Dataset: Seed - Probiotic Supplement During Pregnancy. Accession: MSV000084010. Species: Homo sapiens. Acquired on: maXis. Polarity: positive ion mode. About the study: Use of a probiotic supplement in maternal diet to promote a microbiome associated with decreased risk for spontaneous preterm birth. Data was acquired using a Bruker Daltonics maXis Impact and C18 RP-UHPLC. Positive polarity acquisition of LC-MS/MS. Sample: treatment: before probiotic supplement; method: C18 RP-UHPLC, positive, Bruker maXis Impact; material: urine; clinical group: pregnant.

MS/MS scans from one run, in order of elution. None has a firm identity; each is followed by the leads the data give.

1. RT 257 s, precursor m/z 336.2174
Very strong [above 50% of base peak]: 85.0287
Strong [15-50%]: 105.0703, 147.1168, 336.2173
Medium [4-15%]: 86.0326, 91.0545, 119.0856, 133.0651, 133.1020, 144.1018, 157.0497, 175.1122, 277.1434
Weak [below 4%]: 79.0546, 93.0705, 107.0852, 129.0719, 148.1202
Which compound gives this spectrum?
Tentatively the lipid CAR 12:4 (C19H29NO4, [M+H]+).
Peaks:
  85.0287: C4H5O2+
  91.0545: C7H7+
  105.0703: C8H9+
  119.0856: C9H11+
  133.0651: C9H9O+
  133.1020: C10H13+
  144.1018: C7H14NO2+
  147.1168: C11H15+
  157.0497: C7H9O4+
  175.1122: C12H15O+
  277.1434: C16H21O4+ loss of C3H9N
  336.2173: C19H30NO4+ (precursor)

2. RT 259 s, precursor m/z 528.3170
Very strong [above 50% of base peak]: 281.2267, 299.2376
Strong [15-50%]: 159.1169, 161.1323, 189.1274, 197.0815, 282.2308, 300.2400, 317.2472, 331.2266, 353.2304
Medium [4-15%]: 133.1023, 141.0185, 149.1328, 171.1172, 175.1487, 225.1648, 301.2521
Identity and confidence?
Ion C27H46NO9+, likely [M+NH4]+ of C27H42O9; structure open. A better scan would help confirm this.
Peaks:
  133.1023: C10H13+
  141.0185: C6H5O4+
  149.1328: C11H17+
  159.1169: C12H15+
  161.1323: C12H17+
  171.1172: C13H15+
  175.1487: C13H19+
  189.1274: C13H17O+
  197.0815: C10H13O4+
  225.1648: C17H21+
  281.2267: C21H29+
  299.2376: C21H31O+
  301.2521: C21H33O+
  317.2472: C21H33O2+
  331.2266: C21H31O3+

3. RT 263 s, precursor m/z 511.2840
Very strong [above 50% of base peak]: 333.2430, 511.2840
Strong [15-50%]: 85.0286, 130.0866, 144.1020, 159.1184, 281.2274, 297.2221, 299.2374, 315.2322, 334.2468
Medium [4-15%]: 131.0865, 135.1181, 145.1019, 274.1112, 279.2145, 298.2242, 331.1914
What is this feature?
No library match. Formula: undetermined. Low-mass fragments fit 145.1019 C11H13+, 144.1020 C7H14NO2+, 130.0866 C6H12NO2+, 85.0286 C4H5O2+.

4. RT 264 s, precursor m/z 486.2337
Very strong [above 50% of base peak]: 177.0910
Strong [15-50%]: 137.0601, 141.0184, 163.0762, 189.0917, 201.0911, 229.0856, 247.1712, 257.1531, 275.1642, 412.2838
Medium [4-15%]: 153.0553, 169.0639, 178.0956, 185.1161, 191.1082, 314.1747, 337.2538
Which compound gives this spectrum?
Ion C23H36NO10+, likely [M+NH4]+ of C23H32O10; structure open.
Peaks:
  137.0601: C8H9O2+
  141.0184: C6H5O4+
  153.0553: C8H9O3+
  163.0762: C10H11O2+
  177.0910: C11H13O2+
  189.0917: C12H13O2+
  201.0911: C13H13O2+
  229.0856: C14H13O3+
  257.1531: C17H21O2+
  275.1642: C17H23O3+

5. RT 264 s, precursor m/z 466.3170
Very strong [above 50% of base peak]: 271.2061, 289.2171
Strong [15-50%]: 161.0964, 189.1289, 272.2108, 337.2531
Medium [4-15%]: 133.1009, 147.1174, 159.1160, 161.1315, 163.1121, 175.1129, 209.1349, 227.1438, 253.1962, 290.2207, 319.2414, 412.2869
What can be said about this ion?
Ion formula probably C26H44NO6+.
Peaks:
  133.1009: C10H13+
  147.1174: C11H15+
  161.0964: C11H13O+
  163.1121: C11H15O+
  175.1129: C12H15O+
  227.1438: C16H19O+
  253.1962: C19H25+
  271.2061: C19H27O+
  289.2171: C19H29O2+
  337.2531: C24H33O+

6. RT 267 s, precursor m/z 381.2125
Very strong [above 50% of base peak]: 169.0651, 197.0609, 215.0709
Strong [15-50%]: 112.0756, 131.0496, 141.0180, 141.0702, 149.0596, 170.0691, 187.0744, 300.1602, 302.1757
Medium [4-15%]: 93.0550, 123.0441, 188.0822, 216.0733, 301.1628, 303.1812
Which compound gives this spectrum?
The ion is C17H33O9+. Another ion of the same compound would help confirm this.
Peaks:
  93.0550: C3H9O3+
  123.0441: C7H7O2+
  131.0496: C9H7O+
  141.0180: C6H5O4+
  141.0702: C11H9+
  149.0596: C9H9O2+
  169.0651: C12H9O+
  197.0609: C13H9O2+

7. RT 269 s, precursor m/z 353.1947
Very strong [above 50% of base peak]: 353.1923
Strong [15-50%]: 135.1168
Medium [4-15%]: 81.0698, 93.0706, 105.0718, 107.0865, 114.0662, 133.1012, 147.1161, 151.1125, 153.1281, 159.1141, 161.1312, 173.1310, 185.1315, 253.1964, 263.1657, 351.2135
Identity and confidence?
Ion formula probably C17H30NaO6+. A better scan would help confirm this.
Peaks:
  81.0698: C6H9+
  93.0706: C7H9+
  107.0865: C8H11+
  133.1012: C10H13+
  135.1168: C10H15+
  151.1125: C10H15O+
  153.1281: C10H17O+
  353.1923: C17H30NaO6+ (precursor)

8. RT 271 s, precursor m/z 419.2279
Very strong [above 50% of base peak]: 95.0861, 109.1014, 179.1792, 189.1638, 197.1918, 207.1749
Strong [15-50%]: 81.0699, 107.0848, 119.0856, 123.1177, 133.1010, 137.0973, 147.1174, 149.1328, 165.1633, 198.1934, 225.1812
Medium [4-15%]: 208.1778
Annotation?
Ion C20H35O9+, likely [M+H]+ of C20H34O9; structure open.
Peaks:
  81.0699: C6H9+
  95.0861: C7H11+
  107.0848: C8H11+
  109.1014: C8H13+
  119.0856: C9H11+
  123.1177: C9H15+
  133.1010: C10H13+
  147.1174: C11H15+
  149.1328: C11H17+
  165.1633: C12H21+
  179.1792: C13H23+
  189.1638: C14H21+
  207.1749: C14H23O+

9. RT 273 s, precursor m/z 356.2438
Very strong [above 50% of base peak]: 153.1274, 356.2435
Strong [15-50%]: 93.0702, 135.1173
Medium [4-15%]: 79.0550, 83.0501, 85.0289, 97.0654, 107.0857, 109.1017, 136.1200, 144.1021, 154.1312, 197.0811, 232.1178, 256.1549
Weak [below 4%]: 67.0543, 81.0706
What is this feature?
Ion C19H34NO5+, likely [M+H]+ of C19H33NO5; structure open. Likely class: Fatty Acyls.
Peaks:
  79.0550: C6H7+
  83.0501: C5H7O+
  85.0289: C4H5O2+
  93.0702: C7H9+
  97.0654: C6H9O+
  107.0857: C8H11+
  109.1017: C8H13+
  135.1173: C10H15+
  144.1021: C7H14NO2+
  153.1274: C10H17O+
  197.0811: C10H13O4+
  232.1178: C10H18NO5+
  256.1549: C13H22NO4+
  356.2435: C19H34NO5+ (precursor)

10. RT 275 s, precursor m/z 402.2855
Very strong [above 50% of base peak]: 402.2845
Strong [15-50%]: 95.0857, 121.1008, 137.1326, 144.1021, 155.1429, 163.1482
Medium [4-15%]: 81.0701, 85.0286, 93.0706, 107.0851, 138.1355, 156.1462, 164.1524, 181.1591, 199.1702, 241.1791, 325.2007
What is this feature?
Ion C21H40NO6+, likely [M+H]+ of C21H39NO6; structure open.
Peaks:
  81.0701: C6H9+
  85.0286: C4H5O2+
  93.0706: C7H9+
  95.0857: C7H11+
  107.0851: C8H11+
  121.1008: C9H13+
  137.1326: C10H17+
  144.1021: C7H14NO2+
  155.1429: C10H19O+
  163.1482: C12H19+
  181.1591: C12H21O+
  199.1702: C12H23O2+
  325.2007: C18H29O5+ loss of C3H11NO
  402.2845: C21H40NO6+ (precursor)

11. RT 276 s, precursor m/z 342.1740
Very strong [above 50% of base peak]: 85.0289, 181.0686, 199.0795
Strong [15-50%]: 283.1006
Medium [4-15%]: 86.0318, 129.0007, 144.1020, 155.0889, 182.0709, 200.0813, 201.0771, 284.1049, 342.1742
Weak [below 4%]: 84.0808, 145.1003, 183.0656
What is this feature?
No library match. Candidate ion formulas, none certain: C17H28NO4S+ (score 0.85, explains 69%). The first would be C17H27NO4S as [M+H]+. If C17H28NO4S+: main product ions: 283.1006 C14H19O4S+, 199.0795 C10H15O2S+, 181.0686 C10H13OS+, 155.0889 C9H15S+, 144.1020 C7H14NO2+, 129.0007 C5H5O2S+, 85.0289 C4H5O2+. Mass differences fit C3H9N to 283.1006.

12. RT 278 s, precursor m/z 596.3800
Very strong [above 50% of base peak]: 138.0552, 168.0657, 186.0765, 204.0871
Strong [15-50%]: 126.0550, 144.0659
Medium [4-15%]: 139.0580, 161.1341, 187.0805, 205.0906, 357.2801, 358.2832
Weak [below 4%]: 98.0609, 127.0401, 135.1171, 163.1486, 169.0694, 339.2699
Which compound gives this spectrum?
Tentatively CC(=O)NC1C(OC2CC3C4CCC(C(C)CCC(=O)O)C4(C)CCC3C3(C)CCC(O)CC23)OC(CO)C(O)C1O or a related isomer (C32H53NO9, [M+H]+). Likely class: Steroids and steroid derivatives.
Peaks:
  126.0550: C6H8NO2+
  138.0552: C7H8NO2+
  144.0659: C6H10NO3+
  168.0657: C8H10NO3+
  186.0765: C8H12NO4+
  204.0871: C8H14NO5+
  357.2801: C24H37O2+
Structure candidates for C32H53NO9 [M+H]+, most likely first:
  CC(=O)NC1C(OC2CC3C4CCC(C(C)CCC(=O)O)C4(C)CCC3C3(C)CCC(O)CC23)OC(CO)C(O)C1O 11%
  CC(=O)NC1C(OC2CCC3(C)C(C2)CC(O)C2C3CCC3(C)C(C(C)CCC(=O)O)CCC23)OC(CO)C(O)C1O 8%
  CC(=O)NC1C(OC2CC3CC(O)CCC3(C)C3CCC4(C)C(C(C)CCC(=O)O)CCC4C23)OC(CO)C(O)C1O 5%
  CC(=O)NC1C(OC2CCC3(C)C(CCC4C3CC(O)C3(C)C(C(C)CCC(=O)O)CCC43)C2)OC(CO)C(O)C1O 5%
  CC(=O)NC1C(OC2CCC3(C)C(C2)C(O)CC2C4CCC(C(C)CCC(=O)O)C4(C)CCC23)OC(CO)C(O)C1O 4%
  other 67%

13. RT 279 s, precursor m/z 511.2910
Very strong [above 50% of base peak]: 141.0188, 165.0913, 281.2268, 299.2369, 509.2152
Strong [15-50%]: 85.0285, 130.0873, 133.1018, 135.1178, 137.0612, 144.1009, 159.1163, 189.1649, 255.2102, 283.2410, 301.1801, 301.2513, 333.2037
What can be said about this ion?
Ion formula probably C27H43O9+.
Peaks:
  85.0285: C4H5O2+
  133.1018: C10H13+
  135.1178: C10H15+
  141.0188: C6H5O4+
  159.1163: C12H15+
  165.0913: C10H13O2+
  189.1649: C14H21+
  255.2102: C19H27+
  281.2268: C21H29+
  299.2369: C21H31O+
  301.1801: C19H25O3+

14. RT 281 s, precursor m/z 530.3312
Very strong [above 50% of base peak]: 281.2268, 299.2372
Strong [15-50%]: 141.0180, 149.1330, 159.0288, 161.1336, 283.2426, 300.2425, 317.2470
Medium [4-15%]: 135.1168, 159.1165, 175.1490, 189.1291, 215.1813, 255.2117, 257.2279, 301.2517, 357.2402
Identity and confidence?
Ion formula probably C23H44N7O7+. The call may need more than this one scan.
Peaks:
  135.1168: C10H15+
  141.0180: C6H5O4+
  149.1330: C11H17+
  159.0288: C6H7O5+
  159.1165: C12H15+
  161.1336: C12H17+
  175.1490: C13H19+
  301.2517: C19H31N3+•
  317.2470: C19H31N3O+•

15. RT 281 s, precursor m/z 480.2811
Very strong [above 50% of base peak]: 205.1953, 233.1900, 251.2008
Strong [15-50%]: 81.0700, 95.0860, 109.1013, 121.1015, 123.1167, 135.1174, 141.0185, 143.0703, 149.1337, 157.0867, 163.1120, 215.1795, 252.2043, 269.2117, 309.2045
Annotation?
Ion C22H42NO10+, likely [M+NH4]+ of C22H38O10; structure open.
Peaks:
  81.0700: C6H9+
  95.0860: C7H11+
  109.1013: C8H13+
  121.1015: C9H13+
  123.1167: C9H15+
  135.1174: C10H15+
  141.0185: C6H5O4+
  143.0703: C7H11O3+
  149.1337: C11H17+
  157.0867: C8H13O3+
  163.1120: C11H15O+
  205.1953: C15H25+
  215.1795: C16H23+
  233.1900: C16H25O+
  251.2008: C16H27O2+
  269.2117: C16H29O3+
